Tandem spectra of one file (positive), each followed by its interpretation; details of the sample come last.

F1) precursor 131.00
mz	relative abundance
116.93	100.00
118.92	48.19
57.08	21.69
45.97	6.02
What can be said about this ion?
Reads as inorganic or metal-containing ion. RT 9.8 min.

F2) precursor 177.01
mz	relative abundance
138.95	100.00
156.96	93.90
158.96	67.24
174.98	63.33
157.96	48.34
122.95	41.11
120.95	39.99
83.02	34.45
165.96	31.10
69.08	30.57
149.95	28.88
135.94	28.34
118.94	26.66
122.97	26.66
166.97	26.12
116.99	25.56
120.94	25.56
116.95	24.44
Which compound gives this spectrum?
Reads as inorganic or metal-containing ion. RT 9.9 min.

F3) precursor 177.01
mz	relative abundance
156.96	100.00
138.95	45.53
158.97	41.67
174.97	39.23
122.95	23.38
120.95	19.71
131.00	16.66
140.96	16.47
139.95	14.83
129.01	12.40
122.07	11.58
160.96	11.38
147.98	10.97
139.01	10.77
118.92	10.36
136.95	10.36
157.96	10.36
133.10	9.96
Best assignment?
Reads as inorganic or metal-containing ion. RT 10.0 min.

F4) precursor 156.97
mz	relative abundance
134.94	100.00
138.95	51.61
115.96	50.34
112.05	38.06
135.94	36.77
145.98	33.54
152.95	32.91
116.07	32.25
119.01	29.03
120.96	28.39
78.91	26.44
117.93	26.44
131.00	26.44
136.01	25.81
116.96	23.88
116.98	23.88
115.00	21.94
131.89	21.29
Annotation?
Reads as inorganic or metal-containing ion. RT 10.2 min.

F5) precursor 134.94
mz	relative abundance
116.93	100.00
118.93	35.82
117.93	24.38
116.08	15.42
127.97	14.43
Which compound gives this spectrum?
Reads as inorganic or metal-containing ion. RT 10.4 min.

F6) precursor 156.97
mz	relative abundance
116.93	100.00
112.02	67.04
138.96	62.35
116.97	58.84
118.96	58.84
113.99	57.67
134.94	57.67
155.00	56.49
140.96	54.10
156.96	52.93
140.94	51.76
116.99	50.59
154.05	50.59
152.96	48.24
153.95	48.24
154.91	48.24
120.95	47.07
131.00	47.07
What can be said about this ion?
Reads as inorganic or metal-containing ion. RT 10.4 min.

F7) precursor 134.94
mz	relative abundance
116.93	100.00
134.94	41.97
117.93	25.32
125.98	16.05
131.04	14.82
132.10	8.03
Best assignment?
Reads as inorganic or metal-containing ion. RT 10.5 min.

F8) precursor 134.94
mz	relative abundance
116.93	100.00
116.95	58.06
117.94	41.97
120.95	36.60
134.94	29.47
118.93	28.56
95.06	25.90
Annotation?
Reads as inorganic or metal-containing ion. RT 10.6 min.

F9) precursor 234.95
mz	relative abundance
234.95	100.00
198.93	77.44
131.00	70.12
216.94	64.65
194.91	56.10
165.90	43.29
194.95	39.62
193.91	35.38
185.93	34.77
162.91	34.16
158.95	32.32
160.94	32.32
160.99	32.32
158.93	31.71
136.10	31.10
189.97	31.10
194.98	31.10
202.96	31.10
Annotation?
Reads as inorganic or metal-containing ion. RT 10.8 min.

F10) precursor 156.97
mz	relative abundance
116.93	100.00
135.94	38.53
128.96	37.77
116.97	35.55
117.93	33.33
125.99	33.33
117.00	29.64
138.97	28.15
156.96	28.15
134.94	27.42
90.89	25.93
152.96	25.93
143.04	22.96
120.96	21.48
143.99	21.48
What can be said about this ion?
Reads as inorganic or metal-containing ion. RT 10.8 min.

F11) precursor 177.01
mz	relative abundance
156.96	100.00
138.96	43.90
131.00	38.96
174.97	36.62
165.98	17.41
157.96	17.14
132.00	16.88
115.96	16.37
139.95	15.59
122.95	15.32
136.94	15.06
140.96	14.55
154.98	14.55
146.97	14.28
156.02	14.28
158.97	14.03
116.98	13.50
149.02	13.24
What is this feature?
Reads as inorganic or metal-containing ion. RT 10.9 min.

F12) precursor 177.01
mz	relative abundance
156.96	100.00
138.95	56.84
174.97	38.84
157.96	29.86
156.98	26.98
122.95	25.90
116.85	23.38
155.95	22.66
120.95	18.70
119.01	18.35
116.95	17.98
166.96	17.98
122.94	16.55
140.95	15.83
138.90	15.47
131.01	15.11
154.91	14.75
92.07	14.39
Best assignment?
Reads as inorganic or metal-containing ion. RT 11.0 min.

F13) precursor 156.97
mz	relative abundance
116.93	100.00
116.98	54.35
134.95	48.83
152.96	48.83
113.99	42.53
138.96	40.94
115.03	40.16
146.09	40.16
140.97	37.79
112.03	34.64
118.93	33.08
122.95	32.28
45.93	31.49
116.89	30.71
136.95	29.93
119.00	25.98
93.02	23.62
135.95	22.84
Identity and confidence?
Reads as inorganic or metal-containing ion. RT 11.0 min.

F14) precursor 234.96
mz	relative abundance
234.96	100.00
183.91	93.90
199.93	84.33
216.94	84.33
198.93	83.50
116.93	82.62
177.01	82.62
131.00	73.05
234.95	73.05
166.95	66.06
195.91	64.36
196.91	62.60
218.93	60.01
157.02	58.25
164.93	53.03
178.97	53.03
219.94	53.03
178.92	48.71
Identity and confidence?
Reads as inorganic or metal-containing ion. RT 11.1 min.

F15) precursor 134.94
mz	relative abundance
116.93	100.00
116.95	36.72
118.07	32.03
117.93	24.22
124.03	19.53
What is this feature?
Reads as inorganic or metal-containing ion. RT 11.2 min.

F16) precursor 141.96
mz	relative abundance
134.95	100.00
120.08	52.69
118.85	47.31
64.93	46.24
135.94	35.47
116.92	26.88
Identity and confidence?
Reads as inorganic or metal-containing ion. RT 11.2 min.

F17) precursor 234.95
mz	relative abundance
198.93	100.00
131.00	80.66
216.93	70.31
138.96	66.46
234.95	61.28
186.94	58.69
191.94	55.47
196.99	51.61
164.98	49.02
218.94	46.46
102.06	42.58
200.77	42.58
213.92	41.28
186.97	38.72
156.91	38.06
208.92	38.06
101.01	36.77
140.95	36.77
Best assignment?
Reads as inorganic or metal-containing ion. RT 11.3 min.

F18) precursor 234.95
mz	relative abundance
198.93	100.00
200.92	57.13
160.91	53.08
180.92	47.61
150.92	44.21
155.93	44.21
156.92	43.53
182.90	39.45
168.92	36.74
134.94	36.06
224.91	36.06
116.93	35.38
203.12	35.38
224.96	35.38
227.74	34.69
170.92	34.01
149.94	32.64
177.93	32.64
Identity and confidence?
Reads as inorganic or metal-containing ion. RT 11.3 min.

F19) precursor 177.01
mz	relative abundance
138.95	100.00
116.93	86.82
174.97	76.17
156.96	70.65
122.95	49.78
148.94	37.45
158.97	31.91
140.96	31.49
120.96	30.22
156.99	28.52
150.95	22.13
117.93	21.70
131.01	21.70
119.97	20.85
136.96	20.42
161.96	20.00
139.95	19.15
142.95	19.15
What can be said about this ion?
Reads as inorganic or metal-containing ion. RT 11.3 min.

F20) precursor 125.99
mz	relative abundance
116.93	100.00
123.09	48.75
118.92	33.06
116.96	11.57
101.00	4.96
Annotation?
Reads as inorganic or metal-containing ion. RT 11.3 min.

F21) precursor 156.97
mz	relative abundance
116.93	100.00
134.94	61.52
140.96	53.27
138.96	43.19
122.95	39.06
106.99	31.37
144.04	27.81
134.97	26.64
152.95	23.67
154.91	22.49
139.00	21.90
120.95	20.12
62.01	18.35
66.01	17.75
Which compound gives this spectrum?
Reads as inorganic or metal-containing ion. RT 11.3 min.

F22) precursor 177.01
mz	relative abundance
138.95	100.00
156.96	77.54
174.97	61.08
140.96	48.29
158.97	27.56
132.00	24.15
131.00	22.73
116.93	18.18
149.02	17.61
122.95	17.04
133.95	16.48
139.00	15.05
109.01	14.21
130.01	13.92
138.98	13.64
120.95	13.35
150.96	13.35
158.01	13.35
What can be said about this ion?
Reads as inorganic or metal-containing ion. RT 11.4 min.

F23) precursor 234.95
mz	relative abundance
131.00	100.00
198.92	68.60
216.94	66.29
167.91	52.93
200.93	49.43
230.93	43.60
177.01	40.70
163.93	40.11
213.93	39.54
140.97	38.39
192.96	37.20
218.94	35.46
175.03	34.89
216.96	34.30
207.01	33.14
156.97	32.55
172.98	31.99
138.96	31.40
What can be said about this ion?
Reads as inorganic or metal-containing ion. RT 11.5 min.

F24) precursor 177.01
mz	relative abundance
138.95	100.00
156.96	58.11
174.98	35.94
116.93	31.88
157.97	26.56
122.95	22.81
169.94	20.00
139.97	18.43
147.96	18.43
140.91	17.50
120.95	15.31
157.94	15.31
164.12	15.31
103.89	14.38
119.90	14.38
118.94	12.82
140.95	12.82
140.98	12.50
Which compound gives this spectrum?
Reads as inorganic or metal-containing ion. RT 11.5 min.

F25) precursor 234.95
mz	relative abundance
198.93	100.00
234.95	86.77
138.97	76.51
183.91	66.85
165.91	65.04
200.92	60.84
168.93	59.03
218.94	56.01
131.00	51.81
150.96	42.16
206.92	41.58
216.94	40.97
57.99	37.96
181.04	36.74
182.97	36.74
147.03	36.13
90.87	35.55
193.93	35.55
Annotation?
Reads as inorganic or metal-containing ion. RT 11.5 min.

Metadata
Sample origin: Homo sapiens
Acquired on: maXis
Preparation in this study: Sputum collected in liquid nitrogen dewar; extracted with ethyl acetate and methanol; 1 hour HPLC run on maXis QTOF.
Study design: Sputum samples from cystic fibrosis patients were collected at a clinic and extracted with organic solvents. The study profiles metabolites in sputum by HPLC-MS, with extracted versus stored sample sets apparently compared.
Material: sputum
Method: maXis, HPLC 1 hour
Clinical group: cystic fibrosis
Study: HPLC CF Sputa Ex v St May 2014 maxis
Repository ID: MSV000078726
